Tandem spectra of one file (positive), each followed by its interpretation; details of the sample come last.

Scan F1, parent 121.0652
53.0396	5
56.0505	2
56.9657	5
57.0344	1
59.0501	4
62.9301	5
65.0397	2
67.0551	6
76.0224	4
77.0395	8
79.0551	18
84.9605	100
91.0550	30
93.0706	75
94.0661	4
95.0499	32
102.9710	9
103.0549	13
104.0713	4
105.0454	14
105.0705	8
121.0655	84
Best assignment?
Composition C8H9O+; not identified further. Estimated probability 1.00. tR 10.3 min.
Annotated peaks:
  121.0655: C8H9O+ (precursor)
  103.0549: C8H7+ (loss of H2O)
  95.0499: C6H7O+ (loss of C2H2)
  93.0706: C7H9+ (loss of CO)
  91.0550: C7H7+ (loss of CH2O)
  79.0551: C6H7+ (loss of C2H2O)
  77.0395: C6H5+ (loss of C2H4O)
  67.0551: C5H7+ (loss of C3H2O)
  53.0396: C4H5+ (loss of C4H4O)

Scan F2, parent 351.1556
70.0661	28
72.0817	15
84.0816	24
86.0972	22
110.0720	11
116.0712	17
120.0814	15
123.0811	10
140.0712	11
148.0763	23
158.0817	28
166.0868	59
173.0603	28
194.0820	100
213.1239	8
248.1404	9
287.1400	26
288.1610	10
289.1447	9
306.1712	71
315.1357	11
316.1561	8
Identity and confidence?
Ion C17H23N2O6+, likely [M+H]+ of C17H22N2O6; structure open. Estimated probability 0.74. tR 10.2 min.
Annotated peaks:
  315.1357: C17H19N2O4+ (loss of 2 H2O)
  287.1400: C16H19N2O3+ (loss of CH2O2 + H2O)
  213.1239: C10H17N2O3+
  194.0820: C10H12NO3+
  173.0603: C11H9O2+
  166.0868: C9H12NO2+
  158.0817: C7H12NO3+
  148.0763: C9H10NO+
  140.0712: C7H10NO2+
  123.0811: C8H11O+
  120.0814: C8H10N+
  116.0712: C5H10NO2+
  86.0972: C5H12N+
  84.0816: C5H10N+
  72.0817: C4H10N+
  70.0661: C4H8N+

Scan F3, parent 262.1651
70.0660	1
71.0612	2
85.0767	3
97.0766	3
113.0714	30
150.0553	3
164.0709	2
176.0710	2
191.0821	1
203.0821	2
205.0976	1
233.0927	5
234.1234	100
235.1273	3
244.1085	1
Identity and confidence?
Composition C12H24NO5+; not identified further. A better scan would help confirm this. Some main peaks are unassigned, so the spectrum may be mixed. tR 10.2 min.

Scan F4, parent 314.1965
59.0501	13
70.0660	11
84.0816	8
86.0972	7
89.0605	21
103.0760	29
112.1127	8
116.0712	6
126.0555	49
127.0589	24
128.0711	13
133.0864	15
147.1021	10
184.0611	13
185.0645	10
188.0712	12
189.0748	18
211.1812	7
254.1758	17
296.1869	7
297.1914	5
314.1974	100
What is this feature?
Tentative composition C16H28NO5+. The call may need more than this one scan. Estimated probability 0.57. tR 10.3 min.
Annotated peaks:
  314.1974: C16H28NO5+ (precursor)
  296.1869: C16H26NO4+ (loss of H2O)
  254.1758: C14H24NO3+ (loss of C2H4O2)
  184.0611: C8H10NO4+
  147.1021: C7H15O3+
  133.0864: C6H13O3+
  103.0760: C5H11O2+
  89.0605: C4H9O2+
  59.0501: C3H7O+

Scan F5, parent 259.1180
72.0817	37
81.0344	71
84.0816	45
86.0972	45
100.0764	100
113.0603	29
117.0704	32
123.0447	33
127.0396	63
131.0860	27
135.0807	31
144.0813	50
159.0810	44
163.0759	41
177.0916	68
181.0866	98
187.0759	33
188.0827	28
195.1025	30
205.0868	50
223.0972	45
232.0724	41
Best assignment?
Losses from the precursor: 2 H2O to 223.0972, 3 H2O to 205.0868, CH2O2 + H2O to 195.1025, C6H10O4 to 113.0603. Low-mass fragments fit 144.0813 C10H10N+, 127.0396 C6H7O3+, 123.0447 C7H7O2+, 113.0603 C6H9O2+, 100.0764 C5H10NO+, 86.0972 C5H12N+, 84.0816 C5H10N+, 81.0344 C5H5O+, 72.0817 C4H10N+. Commonly read as 86.0972 (leucine or isoleucine immonium), 84.0816 (lysine or pipecolate immonium), though other structures fit. No formula scored well. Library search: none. tR 10.2 min.

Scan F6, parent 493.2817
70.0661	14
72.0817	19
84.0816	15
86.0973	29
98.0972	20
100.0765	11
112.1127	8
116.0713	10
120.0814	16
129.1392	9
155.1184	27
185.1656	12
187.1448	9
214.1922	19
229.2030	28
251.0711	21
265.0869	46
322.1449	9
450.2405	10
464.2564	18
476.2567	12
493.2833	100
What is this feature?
Tentative composition C28H37N4O4+. Estimated probability 0.50. tR 10.2 min.
Annotated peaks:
  493.2833: C28H37N4O4+ (precursor)
  476.2567: C28H34N3O4+ (loss of NH3)
  464.2564: C27H34N3O4+ (loss of CH3N)
  450.2405: C26H32N3O4+ (loss of C2H5N)
  322.1449: C20H20NO3+
  265.0869: C17H13O3+
  251.0711: C16H11O3+
  229.2030: C11H25N4O+
  214.1922: C11H24N3O+
  187.1448: C9H19N2O2+
  185.1656: C10H21N2O+
  155.1184: C8H15N2O+
  129.1392: C7H17N2+
  120.0814: C8H10N+
  116.0713: C5H10NO2+
  112.1127: C7H14N+
  100.0765: C5H10NO+
  98.0972: C6H12N+
  86.0973: C5H12N+
  84.0816: C5H10N+
  72.0817: C4H10N+
  70.0661: C4H8N+
Possible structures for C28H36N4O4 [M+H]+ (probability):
  O=C1C2c3cc(ccc3OC2c2ccc(O)cc2)C2CC(O)=NCCCN1CCCCNCCCN2 (21%)
  other (79%)

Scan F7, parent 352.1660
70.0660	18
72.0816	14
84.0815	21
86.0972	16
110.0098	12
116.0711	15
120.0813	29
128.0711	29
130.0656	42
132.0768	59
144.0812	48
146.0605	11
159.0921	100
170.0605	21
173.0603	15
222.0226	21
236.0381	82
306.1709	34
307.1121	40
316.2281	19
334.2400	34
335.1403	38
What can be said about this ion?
Likely Trp-Phe, NC(Cc1c[nH]c2ccccc12)C(=O)NC(Cc1ccccc1)C(=O)O or a close isomer (C20H21N3O3, [M+H]+). Class: Carboxylic acids and derivatives. Estimated probability 0.89. tR 10.3 min.
Annotated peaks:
  335.1403: C20H19N2O3+ (loss of NH3)
  173.0603: C11H9O2+
  170.0605: C11H8NO+
  159.0921: C10H11N2+
  146.0605: C9H8NO+
  144.0812: C10H10N+
  132.0768: C4H10N3O2+
  130.0656: C9H8N+
  128.0711: C6H10NO2+
  120.0813: C8H10N+
  116.0711: C5H10NO2+
  86.0972: C5H12N+
  84.0815: C5H10N+
  72.0816: C4H10N+
  70.0660: C4H8N+
Possible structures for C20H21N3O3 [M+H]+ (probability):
  Trp-Phe, NC(Cc1c[nH]c2ccccc12)C(=O)NC(Cc1ccccc1)C(=O)O (24%)
  H-phe-trp-oh, NC(Cc1ccccc1)C(=O)NC(Cc1c[nH]c2ccccc12)C(=O)O (6%)
  other (70%)

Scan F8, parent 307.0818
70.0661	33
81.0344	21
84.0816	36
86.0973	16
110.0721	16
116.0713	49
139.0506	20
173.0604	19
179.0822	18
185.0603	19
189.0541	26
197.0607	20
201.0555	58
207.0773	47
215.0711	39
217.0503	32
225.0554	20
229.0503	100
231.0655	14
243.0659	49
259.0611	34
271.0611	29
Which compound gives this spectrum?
Losses from the precursor: 2 H2O to 271.0611, CH2O2 + H2O to 243.0659. Low-mass fragments fit 139.0506 C6H7N2O2+, 116.0713 C5H10NO2+, 86.0973 C5H12N+, 84.0816 C5H10N+, 81.0344 C5H5O+, 70.0661 C4H8N+. Commonly read as 86.0973 (leucine or isoleucine immonium), 84.0816 (lysine or pipecolate immonium), 70.0661 (proline immonium), though other structures fit. No formula scored well. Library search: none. tR 10.2 min.

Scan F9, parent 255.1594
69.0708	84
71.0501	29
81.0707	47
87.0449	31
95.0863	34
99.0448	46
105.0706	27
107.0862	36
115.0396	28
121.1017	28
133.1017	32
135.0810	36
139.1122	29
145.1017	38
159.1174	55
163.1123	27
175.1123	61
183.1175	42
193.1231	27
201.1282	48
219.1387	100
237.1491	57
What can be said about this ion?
Losses from the precursor: H2O to 237.1491, 2 H2O to 219.1387, 3 H2O to 201.1282. Low-mass fragments fit 135.0810 C9H11O+, 133.1017 C10H13+, 121.1017 C9H13+, 115.0396 C5H7O3+, 107.0862 C8H11+, 105.0706 C8H9+, 99.0448 C5H7O2+, 95.0863 C7H11+, 87.0449 C4H7O2+, 81.0707 C6H9+, 71.0501 C4H7O+, 69.0708 C5H9+. No formula scored well. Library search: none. tR 10.3 min.

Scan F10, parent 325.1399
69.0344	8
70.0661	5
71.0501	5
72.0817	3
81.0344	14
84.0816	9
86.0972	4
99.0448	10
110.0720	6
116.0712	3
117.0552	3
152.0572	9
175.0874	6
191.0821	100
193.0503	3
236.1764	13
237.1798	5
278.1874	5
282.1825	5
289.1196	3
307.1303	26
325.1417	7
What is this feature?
Likely Quinoxalinedione + 2Methyl +, Cc1cc2[nH]c(=O)c(=O)n(CC(O)C(O)C(O)CO)c2cc1C or a close isomer (C15H20N2O6, [M+H]+). Estimated probability 0.83. tR 10.3 min.
Annotated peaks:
  325.1417: C15H21N2O6+ (precursor)
  307.1303: C15H19N2O5+ (loss of H2O)
  191.0821: C10H11N2O2+
  175.0874: C10H11N2O+
  99.0448: C5H7O2+
  86.0972: C5H12N+
  84.0816: C5H10N+
  81.0344: C5H5O+
  71.0501: C4H7O+
  70.0661: C4H8N+
  69.0344: C4H5O+
Possible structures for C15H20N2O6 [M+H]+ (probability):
  Quinoxalinedione + 2Methyl +, Cc1cc2[nH]c(=O)c(=O)n(CC(O)C(O)C(O)CO)c2cc1C (35%)
  other (65%)

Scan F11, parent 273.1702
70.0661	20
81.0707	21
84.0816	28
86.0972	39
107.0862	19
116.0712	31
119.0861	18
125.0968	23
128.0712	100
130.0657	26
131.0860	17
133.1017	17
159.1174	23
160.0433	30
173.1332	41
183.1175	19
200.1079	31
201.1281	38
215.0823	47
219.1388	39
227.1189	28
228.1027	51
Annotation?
Losses from the precursor: 3 H2O to 219.1388. Low-mass fragments fit 130.0657 C9H8N+, 125.0968 C8H13O+, 107.0862 C8H11+, 86.0972 C5H12N+, 84.0816 C5H10N+, 81.0707 C6H9+, 70.0661 C4H8N+. Commonly read as 130.0657 (indole methylene), 86.0972 (leucine or isoleucine immonium), 84.0816 (lysine or pipecolate immonium), though other structures fit. No formula scored well. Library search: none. tR 10.3 min.

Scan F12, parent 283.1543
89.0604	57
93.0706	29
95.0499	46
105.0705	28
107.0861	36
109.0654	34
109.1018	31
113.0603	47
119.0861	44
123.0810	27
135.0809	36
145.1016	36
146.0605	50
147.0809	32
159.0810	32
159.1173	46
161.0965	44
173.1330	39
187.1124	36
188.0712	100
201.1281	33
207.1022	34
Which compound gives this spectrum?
Ion C15H23O5+, likely [M+H]+ of C15H22O5; structure open. Estimated probability 0.80. tR 10.3 min.
Annotated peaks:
  207.1022: C12H15O3+ (loss of C3H8O2)
  201.1281: C14H17O+ (loss of CH6O4)
  187.1124: C13H15O+ (loss of C2H8O4)
  173.1330: C13H17+
  161.0965: C11H13O+
  159.1173: C12H15+
  147.0809: C10H11O+
  145.1016: C11H13+
  135.0809: C9H11O+
  123.0810: C8H11O+
  119.0861: C9H11+
  113.0603: C6H9O2+
  109.1018: C8H13+
  109.0654: C7H9O+
  107.0861: C8H11+
  105.0705: C8H9+
  95.0499: C6H7O+
  93.0706: C7H9+
  89.0604: C4H9O2+
Possible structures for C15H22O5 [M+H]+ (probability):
  artemisinin, CC1CCC2C(C)C(=O)OC3OC4(C)CCC1C32OO4 (16%)
  CC(C=CC1(O)C2(C)COC1(C)CC(O)C2)=CC(=O)O (8%)
  other (76%)

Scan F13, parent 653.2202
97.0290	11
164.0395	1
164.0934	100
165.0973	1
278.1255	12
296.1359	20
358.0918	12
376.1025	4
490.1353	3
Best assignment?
Tentatively CN(C)c1ncnc2c1ncn2C1OC(COP(=O)(O)OCC2OC(n3cnc4c(N(C)C)ncnc43)C(O)C2O)C(O)C1O or a related isomer (C24H33N10O10P, [M+H]+). Class: Purine nucleotides. Estimated probability 0.51. tR 10.2 min.
Annotated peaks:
  97.0290: C5H5O2+
Possible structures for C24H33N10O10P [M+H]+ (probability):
  CN(C)c1ncnc2c1ncn2C1OC(COP(=O)(O)OCC2OC(n3cnc4c(N(C)C)ncnc43)C(O)C2O)C(O)C1O (35%)
  CN(C)c1ncnc2c1ncn2C1OC(COP(=O)(O)OC2C(CO)OC(n3cnc4c(N(C)C)ncnc43)C2O)C(O)C1O (in silico) (5%)
  CN(C)c1ncnc2c1ncn2C1OC(COP(=O)(O)OC2C(O)C(CO)OC2n2cnc3c(N(C)C)ncnc32)C(O)C1O (in silico) (5%)
  other (55%)

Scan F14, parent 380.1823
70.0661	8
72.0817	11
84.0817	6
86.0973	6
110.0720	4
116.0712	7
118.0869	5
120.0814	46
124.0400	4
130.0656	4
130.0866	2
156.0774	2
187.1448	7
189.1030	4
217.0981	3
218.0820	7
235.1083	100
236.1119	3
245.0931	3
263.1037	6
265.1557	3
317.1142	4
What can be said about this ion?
Tentatively Asp-Phe-Val, CC(C)C(NC(=O)C(Cc1ccccc1)NC(=O)C(N)CC(=O)O)C(=O)O or a related isomer (C18H25N3O6, [M+H]+). Estimated probability 0.59. tR 10.3 min.
Annotated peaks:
  263.1037: C13H15N2O4+
  235.1083: C12H15N2O3+
  218.0820: C12H12NO3+
  189.1030: C11H13N2O+
  187.1448: C9H19N2O2+
  124.0400: C6H6NO2+
  120.0814: C8H10N+
  118.0869: C5H12NO2+
  116.0712: C5H10NO2+
  86.0973: C5H12N+
  84.0817: C5H10N+
  72.0817: C4H10N+
  70.0661: C4H8N+
Possible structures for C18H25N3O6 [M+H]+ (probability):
  Asp-Phe-Val, CC(C)C(NC(=O)C(Cc1ccccc1)NC(=O)C(N)CC(=O)O)C(=O)O (59%)
  Phe-Asp-Val, CC(C)C(NC(=O)C(CC(=O)O)NC(=O)C(N)Cc1ccccc1)C(=O)O (5%)
  other (36%)

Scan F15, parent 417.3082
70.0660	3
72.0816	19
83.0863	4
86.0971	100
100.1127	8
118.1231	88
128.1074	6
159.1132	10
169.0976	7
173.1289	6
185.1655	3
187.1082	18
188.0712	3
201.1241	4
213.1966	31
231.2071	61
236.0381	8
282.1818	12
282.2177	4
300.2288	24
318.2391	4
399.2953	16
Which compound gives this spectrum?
Ion C20H41N4O5+, likely [M+H]+ of C20H40N4O5; structure open. Class: Polypeptides. Estimated probability 0.88. tR 10.3 min.
Annotated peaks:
  300.2288: C15H30N3O3+
  231.2071: C12H27N2O2+
  213.1966: C12H25N2O+
  201.1241: C9H17N2O3+
  187.1082: C8H15N2O3+
  173.1289: C8H17N2O2+
  169.0976: C8H13N2O2+
  159.1132: C7H15N2O2+
  128.1074: C7H14NO+
  118.1231: C6H16NO+
  100.1127: C6H14N+
  86.0971: C5H12N+
  83.0863: C6H11+
  72.0816: C4H10N+

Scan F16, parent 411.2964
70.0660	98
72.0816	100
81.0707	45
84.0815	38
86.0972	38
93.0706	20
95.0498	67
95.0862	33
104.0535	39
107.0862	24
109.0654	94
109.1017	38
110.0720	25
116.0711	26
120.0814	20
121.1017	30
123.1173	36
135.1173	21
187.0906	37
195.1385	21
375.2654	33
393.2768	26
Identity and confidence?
Tentative composition C21H39N4O4+. This ion alone may not settle the call. Estimated probability 0.68. tR 10.2 min.
Annotated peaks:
  195.1385: C12H19O2+
  135.1173: C10H15+
  123.1173: C9H15+
  121.1017: C9H13+
  120.0814: C8H10N+
  116.0711: C5H10NO2+
  110.0720: C5H8N3+
  109.1017: C8H13+
  109.0654: C7H9O+
  107.0862: C8H11+
  95.0862: C7H11+
  95.0498: C6H7O+
  93.0706: C7H9+
  86.0972: C5H12N+
  84.0815: C5H10N+
  81.0707: C6H9+
  72.0816: C4H10N+
  70.0660: C4H8N+

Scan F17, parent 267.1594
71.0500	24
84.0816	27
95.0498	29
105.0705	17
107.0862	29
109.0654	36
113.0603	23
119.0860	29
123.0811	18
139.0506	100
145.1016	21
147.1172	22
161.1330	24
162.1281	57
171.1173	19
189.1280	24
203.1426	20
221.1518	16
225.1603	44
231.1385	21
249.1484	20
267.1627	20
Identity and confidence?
Losses from the precursor: H2O to 249.1484, 2 H2O to 231.1385. Low-mass fragments fit 162.1281 C11H16N+, 161.1330 C12H17+, 147.1172 C11H15+, 145.1016 C11H13+, 123.0811 C8H11O+, 119.0860 C9H11+, 113.0603 C6H9O2+, 109.0654 C7H9O+, 107.0862 C8H11+, 105.0705 C8H9+, 95.0498 C6H7O+, 84.0816 C5H10N+, 71.0500 C4H7O+. Commonly read as 84.0816 (lysine or pipecolate immonium), though other structures fit. No formula scored well. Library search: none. tR 10.2 min.

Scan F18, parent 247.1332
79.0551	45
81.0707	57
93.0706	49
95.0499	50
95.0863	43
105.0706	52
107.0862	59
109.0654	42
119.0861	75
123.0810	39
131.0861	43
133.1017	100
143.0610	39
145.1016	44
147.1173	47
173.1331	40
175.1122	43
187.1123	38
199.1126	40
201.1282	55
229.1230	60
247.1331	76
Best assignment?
Losses from the precursor: H2O to 229.1230, CH2O2 to 201.1282, C2H4O2 to 187.1123, C2H2O3 to 173.1331. Low-mass fragments fit 173.1331 C13H17+, 147.1173 C11H15+, 145.1016 C11H13+, 133.1017 C10H13+, 131.0861 C10H11+, 123.0810 C8H11O+, 119.0861 C9H11+, 109.0654 C7H9O+, 107.0862 C8H11+, 105.0706 C8H9+, 95.0863 C7H11+, 95.0499 C6H7O+, 93.0706 C7H9+, 81.0707 C6H9+, 79.0551 C6H7+. No formula scored well. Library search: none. tR 10.3 min.

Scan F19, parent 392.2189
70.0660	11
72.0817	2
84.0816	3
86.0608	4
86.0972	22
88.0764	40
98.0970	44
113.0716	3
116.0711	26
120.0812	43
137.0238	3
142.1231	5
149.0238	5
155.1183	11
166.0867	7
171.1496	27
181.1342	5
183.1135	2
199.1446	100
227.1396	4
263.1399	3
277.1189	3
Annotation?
Tentative composition C20H30N3O5+. Estimated probability 0.62. tR 10.2 min.
Annotated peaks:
  199.1446: C10H19N2O2+
  181.1342: C10H17N2O+
  171.1496: C9H19N2O+
  166.0867: C9H12NO2+
  155.1183: C8H15N2O+
  149.0238: C8H5O3+
  142.1231: C8H16NO+
  120.0812: C8H10N+
  116.0711: C5H10NO2+
  98.0970: C6H12N+
  88.0764: C4H10NO+
  86.0972: C5H12N+
  86.0608: C4H8NO+
  70.0660: C4H8N+

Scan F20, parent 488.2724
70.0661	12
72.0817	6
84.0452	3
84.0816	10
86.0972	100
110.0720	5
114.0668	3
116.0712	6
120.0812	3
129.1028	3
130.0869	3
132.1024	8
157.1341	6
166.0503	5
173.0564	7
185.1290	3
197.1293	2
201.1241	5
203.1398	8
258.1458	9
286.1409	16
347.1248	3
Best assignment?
Ion C21H38N5O8+, likely [M+H]+ of C21H37N5O8; structure open. A better scan would help confirm this. Estimated probability 0.81. tR 10.2 min.
Annotated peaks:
  286.1409: C12H20N3O5+
  258.1458: C11H20N3O4+
  203.1398: C9H19N2O3+
  201.1241: C9H17N2O3+
  173.0564: C6H9N2O4+
  166.0503: C8H8NO3+
  157.1341: C8H17N2O+
  132.1024: C6H14NO2+
  116.0712: C5H10NO2+
  110.0720: C5H8N3+
  86.0972: C5H12N+
  84.0816: C5H10N+
  72.0817: C4H10N+
  70.0661: C4H8N+

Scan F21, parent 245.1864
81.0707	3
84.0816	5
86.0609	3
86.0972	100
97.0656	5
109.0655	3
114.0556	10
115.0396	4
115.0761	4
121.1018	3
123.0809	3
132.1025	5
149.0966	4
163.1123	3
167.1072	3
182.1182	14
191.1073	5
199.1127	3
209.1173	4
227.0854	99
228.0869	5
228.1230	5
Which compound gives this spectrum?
Tentative composition C12H25N2O3+. Estimated probability 0.50. tR 10.3 min.
Annotated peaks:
  182.1182: C10H16NO2+ (loss of C2H9NO)
  132.1025: C6H14NO2+
  114.0556: C5H8NO2+
  97.0656: C6H9O+
  86.0972: C5H12N+
  84.0816: C5H10N+

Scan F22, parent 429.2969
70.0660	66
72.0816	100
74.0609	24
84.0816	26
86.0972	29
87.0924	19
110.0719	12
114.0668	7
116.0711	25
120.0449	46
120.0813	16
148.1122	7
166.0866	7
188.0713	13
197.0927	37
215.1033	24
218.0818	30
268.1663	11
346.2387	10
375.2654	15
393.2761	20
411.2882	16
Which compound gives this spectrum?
Ion C22H41N2O6+, likely [M+H]+ of C22H40N2O6; structure open. Estimated probability 0.87. tR 10.2 min.
Annotated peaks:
  411.2882: C22H39N2O5+ (loss of H2O)
  393.2761: C22H37N2O4+ (loss of 2 H2O)
  375.2654: C22H35N2O3+ (loss of 3 H2O)
  346.2387: C21H32NO3+ (loss of CH9NO3)
  218.0818: C12H12NO3+
  215.1033: C9H15N2O4+
  197.0927: C9H13N2O3+
  188.0713: C11H10NO2+
  166.0866: C9H12NO2+
  148.1122: C10H14N+
  120.0813: C8H10N+
  120.0449: C7H6NO+
  116.0711: C5H10NO2+
  87.0924: C4H11N2+
  86.0972: C5H12N+
  84.0816: C5H10N+
  74.0609: C3H8NO+
  72.0816: C4H10N+
  70.0660: C4H8N+

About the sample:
Source given for the study: C57BL/6
Acquired on: Q-Exactive
Study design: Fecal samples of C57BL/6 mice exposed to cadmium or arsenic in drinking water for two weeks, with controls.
Sample: method: nanoLC Q-Exactive positive DDA
Dataset: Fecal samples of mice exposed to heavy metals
